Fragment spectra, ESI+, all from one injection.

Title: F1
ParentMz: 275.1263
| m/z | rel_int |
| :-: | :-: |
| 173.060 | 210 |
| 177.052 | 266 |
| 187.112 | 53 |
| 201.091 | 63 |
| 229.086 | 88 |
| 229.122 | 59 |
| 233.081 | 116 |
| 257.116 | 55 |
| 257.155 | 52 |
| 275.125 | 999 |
Ion formula probably C14H20NaO4+. This ion alone may not settle the call. It comes off at 2.9 min.
Fragment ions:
- m/z 275.125 C14H20NaO4+ precursor
- m/z 201.091 C13H13O2+ loss of CH7NaO2
- m/z 187.112 C13H15O+ loss of CH5NaO3
- m/z 177.052 C8H10NaO3+ loss of C6H10O
- m/z 173.060 C11H9O2+ loss of C3H11NaO2

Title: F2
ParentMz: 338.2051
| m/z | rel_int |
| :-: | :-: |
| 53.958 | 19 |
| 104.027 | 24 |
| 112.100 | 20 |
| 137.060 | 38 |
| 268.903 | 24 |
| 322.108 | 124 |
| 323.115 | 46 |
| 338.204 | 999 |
The ion is C15H29N3NaO4+. A better scan would help confirm this. It comes off at 3.0 min.

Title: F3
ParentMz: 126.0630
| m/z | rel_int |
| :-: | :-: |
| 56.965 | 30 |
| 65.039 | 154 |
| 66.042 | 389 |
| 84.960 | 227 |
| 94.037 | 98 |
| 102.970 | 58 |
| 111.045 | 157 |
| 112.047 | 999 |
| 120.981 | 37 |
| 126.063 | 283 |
The ion is C7H9O2+. What was isolated is the M+1 isotope of that ion. It comes off at 2.4 min.

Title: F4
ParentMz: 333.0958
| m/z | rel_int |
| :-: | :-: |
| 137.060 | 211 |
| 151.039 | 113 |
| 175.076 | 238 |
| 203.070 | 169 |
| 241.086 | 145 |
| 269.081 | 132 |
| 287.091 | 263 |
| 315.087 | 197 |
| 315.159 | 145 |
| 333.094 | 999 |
Neutral losses: CH2O2 to 287.091, CH2O2 + H2O to 269.081. Ranked ion formulas (unconfirmed): C17H17O7+, score 0.80. If right, neutral C17H16O7, [M+H]+. Under C17H17O7+: fragment formulas: 315.087 C17H15O6+, 287.091 C16H15O5+, 269.081 C16H13O4+, 241.086 C15H13O3+, 203.070 C12H11O3+, 175.076 C11H11O2+, 151.039 C8H7O3+, 137.060 C8H9O2+. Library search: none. It comes off at 2.8 min.

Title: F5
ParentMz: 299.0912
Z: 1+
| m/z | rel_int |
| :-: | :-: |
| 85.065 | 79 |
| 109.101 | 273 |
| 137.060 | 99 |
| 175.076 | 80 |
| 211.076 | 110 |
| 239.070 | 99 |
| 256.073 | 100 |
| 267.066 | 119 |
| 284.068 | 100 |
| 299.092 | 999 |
The ion is C17H15O5+. It comes off at 2.9 min.
Fragment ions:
- m/z 299.092 C17H15O5+ precursor
- m/z 284.068 C16H12O5+•
- m/z 267.066 C16H11O4+ loss of CH4O
- m/z 256.073 C15H12O4+•
- m/z 239.070 C15H11O3+ loss of C2H4O2
- m/z 211.076 C14H11O2+ loss of C3H4O3
- m/z 175.076 C11H11O2+ loss of C6H4O3
- m/z 137.060 C8H9O2+ loss of C9H6O3
- m/z 85.065 C5H9O+

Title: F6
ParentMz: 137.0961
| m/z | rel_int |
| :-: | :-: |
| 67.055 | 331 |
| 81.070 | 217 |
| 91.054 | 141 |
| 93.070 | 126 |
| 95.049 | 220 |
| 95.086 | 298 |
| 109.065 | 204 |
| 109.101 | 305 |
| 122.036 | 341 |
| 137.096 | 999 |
The ion is C9H13O+. It comes off at 2.6 min.
Fragment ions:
- m/z 137.096 C9H13O+ precursor
- m/z 109.101 C8H13+ loss of CO
- m/z 109.065 C7H9O+ loss of C2H4
- m/z 95.086 C7H11+ loss of C2H2O
- m/z 95.049 C6H7O+ loss of C3H6
- m/z 93.070 C7H9+ loss of C2H4O
- m/z 91.054 C7H7+ loss of C2H6O
- m/z 81.070 C6H9+ loss of C3H4O
- m/z 67.055 C5H7+ loss of C4H6O

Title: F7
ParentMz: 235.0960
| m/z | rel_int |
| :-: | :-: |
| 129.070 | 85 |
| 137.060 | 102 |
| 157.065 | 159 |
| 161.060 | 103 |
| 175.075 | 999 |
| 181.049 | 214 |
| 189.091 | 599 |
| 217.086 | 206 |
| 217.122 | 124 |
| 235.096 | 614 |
The ion is C13H15O4+. A better scan would help confirm this. It comes off at 2.9 min.
Fragment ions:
- m/z 235.096 C13H15O4+ precursor
- m/z 217.086 C13H13O3+ loss of H2O
- m/z 189.091 C12H13O2+ loss of CH2O2
- m/z 181.049 C9H9O4+ loss of C4H6
- m/z 175.075 C11H11O2+ loss of C2H4O2
- m/z 161.060 C10H9O2+ loss of C3H6O2
- m/z 157.065 C11H9O+ loss of C2H6O3
- m/z 137.060 C8H9O2+ loss of C5H6O2
- m/z 129.070 C10H9+ loss of C3H6O4

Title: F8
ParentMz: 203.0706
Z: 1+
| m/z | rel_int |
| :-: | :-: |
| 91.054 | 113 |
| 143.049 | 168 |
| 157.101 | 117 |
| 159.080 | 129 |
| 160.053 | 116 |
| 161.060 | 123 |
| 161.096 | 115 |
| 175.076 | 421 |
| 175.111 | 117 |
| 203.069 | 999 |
Neutral losses: CO to 175.076, C2H2O to 161.060, CO2 to 159.080, C2H4O2 to 143.049. Low-mass fragments fit 91.054 C7H7+. Often a marker: 91.054 (benzyl or tropylium); isomers are possible. No formula scored well. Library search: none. It comes off at 2.6 min.

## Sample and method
Source given for the study: environmental samples
MS platform: Q Exactive
Sample: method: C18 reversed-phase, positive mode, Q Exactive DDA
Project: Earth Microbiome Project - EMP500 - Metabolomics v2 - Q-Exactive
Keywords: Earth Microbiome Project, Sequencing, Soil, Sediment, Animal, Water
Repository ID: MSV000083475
